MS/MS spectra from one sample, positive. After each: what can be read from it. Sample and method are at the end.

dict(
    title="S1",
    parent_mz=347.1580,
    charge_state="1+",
    ions={203.7858: 1, 242.0788: 1, 260.0937: 1, 270.0743: 11, 288.0845: (100, "C13H15NNaO5+ (C3H9N lost)"), 347.1578: (34, "C16H24N2NaO5+ precursor")}
)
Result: Ion formula probably C16H24N2NaO5+. Estimated probability 0.71. It comes off at 4.9 min.

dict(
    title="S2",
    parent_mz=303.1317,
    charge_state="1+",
    ions={66.9373: 1, 85.0524: 4, 100.0759: (31, "C5H10NO+"), 244.0582: (17, "C11H11NNaO4+ (C3H9N lost)"), 285.1216: (4, "C14H18N2NaO3+ (H2O lost)"), 303.1319: (100, "C14H20N2NaO4+ precursor")}
)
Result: Ion formula probably C14H20N2NaO4+. Another ion of the same compound would help confirm this. Estimated probability 0.76. It comes off at 5.1 min.

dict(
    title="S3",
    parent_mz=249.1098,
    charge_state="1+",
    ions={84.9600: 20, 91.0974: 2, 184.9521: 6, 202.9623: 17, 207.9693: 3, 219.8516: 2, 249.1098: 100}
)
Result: Composition C12H18NaO4+; not identified further. Another ion of the same compound would help confirm this. It comes off at 15.4 min.

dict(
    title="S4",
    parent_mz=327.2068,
    ions={58.0655: (14, "C3H8N+"), 97.9943: 4, 107.0496: (26, "C7H7O+"), 262.9293: 4, 327.2067: (100, "C20H27N2O2+ precursor")}
)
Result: Likely formula C20H26N2O2 ([M+H]+, ion C20H27N2O2+). Estimated probability 0.85. It comes off at 10.5 min.

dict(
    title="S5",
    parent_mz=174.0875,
    ions={60.0559: 3, 68.0497: 2, 70.0654: (39, "C4H8N+ (C2H4N2O3 lost)"), 71.0494: (5, "C4H7O+ (C2H5N3O2 lost)"), 83.9924: 1, 113.9638: 1, 114.0552: (100, "C5H8NO2+ (CH4N2O lost)"), 115.0395: 2, 174.0878: (25, "C6H12N3O3+ precursor")}
)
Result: Tentatively 2-oxoarginine, N=C(N)NCCCC(=O)C(=O)O (C6H11N3O3, [M+H]+). Class: Carboxylic acids and derivatives. Estimated probability 0.70. It comes off at 1.5 min.
Structure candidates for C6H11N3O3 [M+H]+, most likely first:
  2-oxoarginine, N=C(N)NCCCC(=O)C(=O)O 0.70
  none of these 0.30

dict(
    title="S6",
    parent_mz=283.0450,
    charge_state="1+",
    ions={67.0182: (7, "C4H3O+"), 113.0233: (8, "C5H5O3+ (C7H6O5 lost)"), 125.0234: (8, "C6H5O3+ (C6H6O5 lost)"), 143.0344: (9, "C6H7O4+ (C6H4O4 lost)"), 153.0182: (15, "C7H5O4+ (C5H6O4 lost)"), 180.0419: (11, "C9H8O4+•"), 209.0448: (10, "C10H9O5+ (C2H2O3 lost)"), 237.0395: (23, "C11H9O6+ (CH2O2 lost)"), 265.0347: (100, "C12H9O7+ (H2O lost)"), 283.0452: (74, "C12H11O8+ precursor")}
)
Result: Tentatively Bikojic acid, O=c1cc(CO)oc(-c2oc(CO)cc(=O)c2O)c1O (C12H10O8, [M+H]+). Class: Pyrans. Estimated probability 0.62. It comes off at 4.5 min.
Structure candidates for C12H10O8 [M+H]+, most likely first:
  Bikojic acid, O=c1cc(CO)oc(-c2oc(CO)cc(=O)c2O)c1O 0.62
  O=c1cc(CO)occ1OOc1coc(CO)cc1=O (in silico) 0.03
  none of these 0.35

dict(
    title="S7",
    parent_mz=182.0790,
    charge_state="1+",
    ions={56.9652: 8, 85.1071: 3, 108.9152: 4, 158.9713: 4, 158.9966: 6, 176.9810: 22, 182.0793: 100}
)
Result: Composition C7H13NNaO3+; not identified further. Another ion of the same compound would help confirm this. It comes off at 1.5 min.

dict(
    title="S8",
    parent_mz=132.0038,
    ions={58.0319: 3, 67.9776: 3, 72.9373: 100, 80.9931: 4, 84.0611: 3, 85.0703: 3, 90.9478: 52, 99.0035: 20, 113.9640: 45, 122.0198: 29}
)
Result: Likely inorganic or metal-containing ion. Estimated probability 0.80. It comes off at 3.8 min.

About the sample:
Species: Camellia sinensis
Instrument: Thermo Q-Exactive Focus
Material: dark tea leaves
Data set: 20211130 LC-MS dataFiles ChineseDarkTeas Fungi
Tags: Chinese dark teas, fungi
MassIVE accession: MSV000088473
